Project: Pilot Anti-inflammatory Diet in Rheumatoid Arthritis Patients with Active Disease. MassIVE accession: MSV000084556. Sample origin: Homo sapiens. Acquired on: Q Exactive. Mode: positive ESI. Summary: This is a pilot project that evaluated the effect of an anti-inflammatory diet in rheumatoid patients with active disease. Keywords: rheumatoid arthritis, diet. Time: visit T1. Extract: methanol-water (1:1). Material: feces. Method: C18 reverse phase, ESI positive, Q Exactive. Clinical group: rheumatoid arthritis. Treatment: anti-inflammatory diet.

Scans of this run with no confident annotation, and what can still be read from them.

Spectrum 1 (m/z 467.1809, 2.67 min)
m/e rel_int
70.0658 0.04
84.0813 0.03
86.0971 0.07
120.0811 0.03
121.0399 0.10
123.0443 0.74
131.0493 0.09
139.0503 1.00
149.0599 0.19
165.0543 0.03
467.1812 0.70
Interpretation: Tentative formulas, best first: C25H27N2O7+ (96% of fragment height). Top candidate: [M+H]+ of C25H26N2O7. Under C25H27N2O7+: assigned ions: 149.0599 C9H9O2+, 139.0503 C6H7N2O2+, 131.0493 C9H7O+, 123.0443 C7H7O2+, 121.0399 C6H5N2O+, 86.0971 C5H12N+, 70.0658 C4H8N+. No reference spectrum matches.

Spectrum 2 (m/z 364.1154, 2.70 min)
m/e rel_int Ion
70.0659 0.09 C4H8N+
72.0815 0.04 C4H10N+
84.0450 0.02 C4H6NO+
84.0815 0.05 C5H10N+
86.0970 0.11 C5H12N+
91.9187 0.02
116.0710 0.04 C5H10NO2+
120.0809 0.08 C8H10N+
123.0442 0.02 C7H7O2+
129.1028 0.02
130.0865 0.02 C6H12NO2+
136.0753 0.01 C8H10NO+
140.0166 0.15
165.0551 0.05 C9H9O3+
166.0862 0.02 C9H12NO2+
182.0268 0.06
184.0371 0.02 C9H7NNaO2+
186.0529 0.02 C9H9NNaO2+
219.1504 0.04
267.1325 0.02
346.1691 0.01
364.1157 1.00 C19H19NNaO5+ precursor
Interpretation: Best ion formula, uncertain: C19H19NNaO5+. This ion alone may not settle the call. Confidence 0.71.

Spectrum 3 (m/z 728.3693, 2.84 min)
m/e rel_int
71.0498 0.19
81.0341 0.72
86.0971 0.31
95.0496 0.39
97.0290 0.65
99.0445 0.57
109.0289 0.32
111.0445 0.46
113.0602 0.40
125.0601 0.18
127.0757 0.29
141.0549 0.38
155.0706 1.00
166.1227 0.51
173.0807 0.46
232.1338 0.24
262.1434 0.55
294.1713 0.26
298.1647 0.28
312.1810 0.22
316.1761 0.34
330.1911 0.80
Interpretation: Tentative formulas, best first: C32H58NO17+ (100% of fragment height). Under C32H58NO17+: assigned ions: 330.1911 C16H28NO6+, 316.1761 C15H26NO6+, 312.1810 C16H26NO5+, 298.1647 C15H24NO5+, 294.1713 C16H24NO4+, 262.1434 C15H20NO3+, 232.1338 C14H18NO2+, 173.0807 C8H13O4+, 166.1227 C10H16NO+, 155.0706 C8H11O3+, 141.0549 C7H9O3+, 127.0757 C7H11O2+, 125.0601 C7H9O2+, 113.0602 C6H9O2+, 111.0445 C6H7O2+, 109.0289 C6H5O2+, 99.0445 C5H7O2+, 97.0290 C5H5O2+, 95.0496 C6H7O+, 86.0971 C5H12N+, 81.0341 C5H5O+, 71.0498 C4H7O+. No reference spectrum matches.

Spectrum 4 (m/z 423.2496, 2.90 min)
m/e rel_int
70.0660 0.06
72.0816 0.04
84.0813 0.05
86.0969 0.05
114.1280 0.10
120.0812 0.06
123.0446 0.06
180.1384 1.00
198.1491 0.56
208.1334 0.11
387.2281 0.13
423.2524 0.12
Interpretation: Precursor loses 2 H2O to 387.2281. Small ions: 123.0446 C7H7O2+, 120.0812 C8H10N+, 114.1280 C7H16N+. Tentative formulas, best first: C22H35N2O6+ (86% of fragment height). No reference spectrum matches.

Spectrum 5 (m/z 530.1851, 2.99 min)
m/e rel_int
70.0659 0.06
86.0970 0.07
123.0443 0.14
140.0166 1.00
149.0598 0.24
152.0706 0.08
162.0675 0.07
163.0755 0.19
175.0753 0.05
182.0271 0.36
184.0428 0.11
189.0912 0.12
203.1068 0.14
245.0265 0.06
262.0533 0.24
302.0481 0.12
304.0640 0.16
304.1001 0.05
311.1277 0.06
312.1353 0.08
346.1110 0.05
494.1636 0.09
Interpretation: Small ions: 152.0706 C8H10NO2+, 123.0443 C7H7O2+, 86.0970 C5H12N+. Tentative formulas, best first: C27H32NO8S+ (97% of fragment height). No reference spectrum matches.

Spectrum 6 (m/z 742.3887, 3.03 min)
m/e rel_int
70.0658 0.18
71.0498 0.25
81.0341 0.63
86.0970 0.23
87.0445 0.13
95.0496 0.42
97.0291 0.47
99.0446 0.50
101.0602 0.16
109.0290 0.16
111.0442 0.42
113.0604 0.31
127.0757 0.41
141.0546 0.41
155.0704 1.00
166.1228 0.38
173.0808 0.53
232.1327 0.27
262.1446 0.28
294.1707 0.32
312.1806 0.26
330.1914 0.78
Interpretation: Small ions: 166.1228 C10H16NO+, 155.0704 C8H11O3+, 141.0546 C7H9O3+, 127.0757 C7H11O2+, 113.0604 C6H9O2+, 111.0442 C6H7O2+, 109.0290 C6H5O2+, 101.0602 C5H9O2+, 99.0446 C5H7O2+, 97.0291 C5H5O2+, 95.0496 C6H7O+, 87.0445 C4H7O2+, 86.0970 C5H12N+, 81.0341 C5H5O+, 71.0498 C4H7O+, 70.0658 C4H8N+. No confident formula. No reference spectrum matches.

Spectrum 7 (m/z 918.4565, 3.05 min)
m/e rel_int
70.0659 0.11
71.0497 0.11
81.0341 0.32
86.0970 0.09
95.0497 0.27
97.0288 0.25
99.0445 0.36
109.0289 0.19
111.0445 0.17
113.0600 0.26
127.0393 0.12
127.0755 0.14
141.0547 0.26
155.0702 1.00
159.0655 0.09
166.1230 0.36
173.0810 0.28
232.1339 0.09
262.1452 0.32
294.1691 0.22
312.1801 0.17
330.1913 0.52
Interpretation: Small ions: 173.0810 C8H13O4+, 166.1230 C10H16NO+, 159.0655 C7H11O4+, 155.0702 C8H11O3+, 141.0547 C7H9O3+, 127.0755 C7H11O2+, 127.0393 C6H7O3+, 113.0600 C6H9O2+, 111.0445 C6H7O2+, 109.0289 C6H5O2+, 99.0445 C5H7O2+, 97.0288 C5H5O2+, 95.0497 C6H7O+, 86.0970 C5H12N+, 81.0341 C5H5O+, 71.0497 C4H7O+. No confident formula. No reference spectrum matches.

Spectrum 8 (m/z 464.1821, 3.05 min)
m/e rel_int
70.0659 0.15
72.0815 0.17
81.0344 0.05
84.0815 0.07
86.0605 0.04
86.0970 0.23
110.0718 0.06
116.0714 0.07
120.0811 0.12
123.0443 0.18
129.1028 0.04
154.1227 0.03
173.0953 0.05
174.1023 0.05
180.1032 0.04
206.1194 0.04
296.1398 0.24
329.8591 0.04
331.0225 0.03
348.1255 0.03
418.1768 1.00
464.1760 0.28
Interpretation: Precursor loses CH2O2 to 418.1768. Tentative formulas, best first: C25H26N3O6+ (68% of fragment height). Top candidate: [M+H]+ of C25H25N3O6. Under C25H26N3O6+: fragment formulas: 418.1768 C24H24N3O4+, 296.1398 C17H18N3O2+, 180.1032 C10H14NO2+, 174.1023 C10H12N3+, 129.1028 C6H13N2O+, 123.0443 C7H7O2+, 120.0811 C8H10N+, 116.0714 C5H10NO2+, 110.0718 C5H8N3+, 86.0970 C5H12N+, 86.0605 C4H8NO+, 84.0815 C5H10N+, 81.0344 C5H5O+, 72.0815 C4H10N+, 70.0659 C4H8N+. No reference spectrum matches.

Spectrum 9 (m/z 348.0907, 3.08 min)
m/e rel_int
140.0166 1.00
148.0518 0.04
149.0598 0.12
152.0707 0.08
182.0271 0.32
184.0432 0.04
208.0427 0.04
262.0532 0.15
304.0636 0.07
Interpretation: Small ions: 152.0707 C8H10NO2+. Tentative formulas, best first: C17H18NO5S+ (92% of fragment height). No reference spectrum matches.

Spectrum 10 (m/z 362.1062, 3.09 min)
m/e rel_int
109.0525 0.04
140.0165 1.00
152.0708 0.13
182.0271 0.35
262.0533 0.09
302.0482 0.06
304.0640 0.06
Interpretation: Tentative formulas, best first: C18H20NO5S+ (95% of fragment height). Top candidate: [M+H]+ of C18H19NO5S. Under C18H20NO5S+: peaks explained: 304.0640 C15H14NO4S+, 302.0482 C15H12NO4S+, 262.0533 C13H12NO3S+, 182.0271 C8H8NO2S+, 152.0708 C8H10NO2+, 140.0165 C6H6NOS+. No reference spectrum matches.

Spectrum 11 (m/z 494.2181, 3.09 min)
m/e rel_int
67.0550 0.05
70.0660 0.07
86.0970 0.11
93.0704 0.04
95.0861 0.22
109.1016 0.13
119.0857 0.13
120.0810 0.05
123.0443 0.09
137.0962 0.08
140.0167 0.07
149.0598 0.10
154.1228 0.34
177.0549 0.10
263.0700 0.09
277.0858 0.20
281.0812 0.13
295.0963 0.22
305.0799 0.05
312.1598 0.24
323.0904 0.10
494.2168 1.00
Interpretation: Small ions: 154.1228 C9H16NO+, 137.0962 C9H13O+, 123.0443 C7H7O2+, 120.0810 C8H10N+, 119.0857 C9H11+, 109.1016 C8H13+, 95.0861 C7H11+, 93.0704 C7H9+, 86.0970 C5H12N+. Tentative formulas, best first: C28H32NO7+ (81% of fragment height). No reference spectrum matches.

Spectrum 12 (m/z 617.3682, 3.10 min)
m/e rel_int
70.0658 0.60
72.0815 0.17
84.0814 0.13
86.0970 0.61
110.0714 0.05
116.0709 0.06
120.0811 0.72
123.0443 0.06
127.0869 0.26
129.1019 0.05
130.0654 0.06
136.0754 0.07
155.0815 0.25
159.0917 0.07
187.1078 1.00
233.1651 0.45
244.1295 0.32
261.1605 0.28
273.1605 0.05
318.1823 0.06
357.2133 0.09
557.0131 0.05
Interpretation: Small ions: 159.0917 C10H11N2+, 155.0815 C7H11N2O2+, 136.0754 C8H10NO+, 130.0654 C9H8N+, 127.0869 C6H11N2O+, 123.0443 C7H7O2+, 120.0811 C8H10N+, 116.0709 C5H10NO2+, 110.0714 C5H8N3+, 86.0970 C5H12N+, 84.0814 C5H10N+. No confident formula. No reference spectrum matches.

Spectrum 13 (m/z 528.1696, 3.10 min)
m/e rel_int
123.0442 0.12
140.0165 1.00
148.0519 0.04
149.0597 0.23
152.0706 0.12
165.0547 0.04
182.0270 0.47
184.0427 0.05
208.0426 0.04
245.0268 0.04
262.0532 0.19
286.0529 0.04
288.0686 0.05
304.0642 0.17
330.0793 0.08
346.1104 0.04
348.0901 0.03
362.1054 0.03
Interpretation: Small ions: 152.0706 C8H10NO2+, 123.0442 C7H7O2+. Tentative formulas, best first: C27H30NO8S+ (98% of fragment height). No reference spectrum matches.

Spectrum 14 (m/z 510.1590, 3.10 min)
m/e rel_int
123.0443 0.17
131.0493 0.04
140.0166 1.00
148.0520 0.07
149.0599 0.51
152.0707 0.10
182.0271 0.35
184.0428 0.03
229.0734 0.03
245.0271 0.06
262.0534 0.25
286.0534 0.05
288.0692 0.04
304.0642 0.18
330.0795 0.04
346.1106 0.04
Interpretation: Small ions: 152.0707 C8H10NO2+, 123.0443 C7H7O2+. Tentative formulas, best first: C27H28NO7S+ (100% of fragment height). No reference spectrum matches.

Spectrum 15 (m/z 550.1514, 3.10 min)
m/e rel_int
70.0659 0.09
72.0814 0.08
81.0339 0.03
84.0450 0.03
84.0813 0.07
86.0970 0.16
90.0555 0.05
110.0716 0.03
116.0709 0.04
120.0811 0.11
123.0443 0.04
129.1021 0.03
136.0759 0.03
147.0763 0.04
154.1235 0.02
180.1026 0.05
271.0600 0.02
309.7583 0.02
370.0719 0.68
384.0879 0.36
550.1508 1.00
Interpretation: Small ions: 147.0763 C5H11N2O3+, 136.0759 C8H10NO+, 123.0443 C7H7O2+, 120.0811 C8H10N+, 116.0709 C5H10NO2+, 90.0555 C3H8NO2+, 86.0970 C5H12N+, 84.0813 C5H10N+, 72.0814 C4H10N+. Tentative formulas, best first: C20H28N3O15+ (89% of fragment height). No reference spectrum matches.

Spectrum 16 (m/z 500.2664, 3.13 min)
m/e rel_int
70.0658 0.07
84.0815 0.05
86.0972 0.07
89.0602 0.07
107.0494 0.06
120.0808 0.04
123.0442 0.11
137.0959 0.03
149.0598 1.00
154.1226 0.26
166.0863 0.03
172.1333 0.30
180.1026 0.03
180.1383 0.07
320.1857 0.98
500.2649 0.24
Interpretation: Small ions: 172.1333 C9H18NO2+, 154.1226 C9H16NO+, 123.0442 C7H7O2+, 107.0494 C7H7O+, 89.0602 C4H9O2+, 70.0658 C4H8N+. Tentative formulas, best first: C25H42NO7S+ (87% of fragment height). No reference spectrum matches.

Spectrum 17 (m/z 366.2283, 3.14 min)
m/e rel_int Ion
70.0658 0.15
81.0705 0.22 C6H9+
83.0497 0.11 C5H7O+
84.0813 0.19
86.0971 0.14
91.0546 0.11 C7H7+
93.0703 0.14 C7H9+
95.0862 0.16 C7H11+
97.0652 0.13 C6H9O+
116.0707 0.10
135.1167 0.12 C10H15+
137.0598 1.00 C8H9O2+
154.0860 0.16 C8H12NO2+
154.1232 0.12 C9H16NO+
175.0749 0.11 C11H11O2+
177.1274 0.12 C12H17O+
195.1376 0.37 C12H19O2+
213.1486 0.22 C12H21O3+
313.1797 0.17 C20H25O3+ loss of 2 H2O + NH3
331.1915 0.31 C20H27O4+ loss of H2O + NH3
349.2013 0.41 C20H29O5+ loss of NH3
366.2325 0.32 C20H32NO5+ precursor
Interpretation: C20H32NO5+; most likely C20H28O5 as [M+NH4]+. No structure assigned. Confidence 0.76.

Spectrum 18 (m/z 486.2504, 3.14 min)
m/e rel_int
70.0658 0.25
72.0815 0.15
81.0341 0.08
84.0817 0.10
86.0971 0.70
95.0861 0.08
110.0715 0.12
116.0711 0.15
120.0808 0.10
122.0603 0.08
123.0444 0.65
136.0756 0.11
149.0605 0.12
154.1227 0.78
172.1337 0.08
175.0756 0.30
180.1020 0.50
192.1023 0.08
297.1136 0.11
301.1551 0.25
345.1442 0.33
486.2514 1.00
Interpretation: Small ions: 172.1337 C9H18NO2+, 154.1227 C9H16NO+, 136.0756 C8H10NO+, 123.0444 C7H7O2+, 122.0603 C7H8NO+, 120.0808 C8H10N+, 116.0711 C5H10NO2+, 110.0715 C5H8N3+, 95.0861 C7H11+, 86.0971 C5H12N+, 81.0341 C5H5O+. No confident formula. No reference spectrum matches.

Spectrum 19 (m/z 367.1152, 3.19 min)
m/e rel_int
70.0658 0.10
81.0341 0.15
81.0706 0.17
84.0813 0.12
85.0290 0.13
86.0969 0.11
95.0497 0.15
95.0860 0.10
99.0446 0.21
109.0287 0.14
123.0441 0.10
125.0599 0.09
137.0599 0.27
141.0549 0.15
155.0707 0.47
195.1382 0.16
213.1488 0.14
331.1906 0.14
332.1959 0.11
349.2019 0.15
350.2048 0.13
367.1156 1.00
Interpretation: Small ions: 155.0707 C8H11O3+, 141.0549 C7H9O3+, 137.0599 C8H9O2+, 125.0599 C7H9O2+, 123.0441 C7H7O2+, 109.0287 C6H5O2+, 99.0446 C5H7O2+, 95.0860 C7H11+, 95.0497 C6H7O+, 86.0969 C5H12N+, 85.0290 C4H5O2+, 84.0813 C5H10N+, 81.0706 C6H9+, 81.0341 C5H5O+, 70.0658 C4H8N+. No confident formula. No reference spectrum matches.

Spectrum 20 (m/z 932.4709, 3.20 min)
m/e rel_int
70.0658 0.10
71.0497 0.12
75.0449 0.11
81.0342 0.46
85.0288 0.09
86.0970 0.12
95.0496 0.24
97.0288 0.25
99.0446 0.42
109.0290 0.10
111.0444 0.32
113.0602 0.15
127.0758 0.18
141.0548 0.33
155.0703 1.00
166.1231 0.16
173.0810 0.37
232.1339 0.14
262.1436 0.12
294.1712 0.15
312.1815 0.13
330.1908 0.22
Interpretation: Small ions: 173.0810 C8H13O4+, 166.1231 C10H16NO+, 155.0703 C8H11O3+, 141.0548 C7H9O3+, 127.0758 C7H11O2+, 113.0602 C6H9O2+, 111.0444 C6H7O2+, 109.0290 C6H5O2+, 99.0446 C5H7O2+, 97.0288 C5H5O2+, 95.0496 C6H7O+, 86.0970 C5H12N+, 85.0288 C4H5O2+, 81.0342 C5H5O+, 71.0497 C4H7O+. No confident formula. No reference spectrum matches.

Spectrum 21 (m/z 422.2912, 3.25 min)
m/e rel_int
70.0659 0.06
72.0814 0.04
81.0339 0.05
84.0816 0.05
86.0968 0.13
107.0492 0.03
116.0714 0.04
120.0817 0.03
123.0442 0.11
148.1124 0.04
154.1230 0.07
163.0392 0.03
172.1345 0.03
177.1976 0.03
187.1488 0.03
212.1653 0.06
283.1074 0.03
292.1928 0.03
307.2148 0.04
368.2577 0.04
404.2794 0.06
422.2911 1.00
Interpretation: Tentative formulas, best first: C24H40NO5+ (69% of fragment height). Under C24H40NO5+: fragments: 404.2794 C24H38NO4+, 368.2577 C24H34NO2+, 212.1653 C12H22NO2+, 187.1488 C14H19+, 163.0392 C9H7O3+, 154.1230 C9H16NO+, 148.1124 C10H14N+, 123.0442 C7H7O2+, 120.0817 C8H10N+, 116.0714 C5H10NO2+, 107.0492 C7H7O+, 86.0968 C5H12N+, 84.0816 C5H10N+, 81.0339 C5H5O+, 72.0814 C4H10N+, 70.0659 C4H8N+. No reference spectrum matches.

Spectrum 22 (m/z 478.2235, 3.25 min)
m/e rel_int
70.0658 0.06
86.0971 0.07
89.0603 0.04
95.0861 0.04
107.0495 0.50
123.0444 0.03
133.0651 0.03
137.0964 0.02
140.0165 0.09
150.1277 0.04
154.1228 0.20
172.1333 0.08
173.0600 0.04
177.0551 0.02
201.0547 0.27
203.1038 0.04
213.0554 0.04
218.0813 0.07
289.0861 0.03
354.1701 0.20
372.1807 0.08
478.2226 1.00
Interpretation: Small ions: 172.1333 C9H18NO2+, 154.1228 C9H16NO+, 150.1277 C10H16N+, 137.0964 C9H13O+, 123.0444 C7H7O2+, 107.0495 C7H7O+, 95.0861 C7H11+, 89.0603 C4H9O2+, 86.0971 C5H12N+. Tentative formulas, best first: C28H32NO6+ (87% of fragment height). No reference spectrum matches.
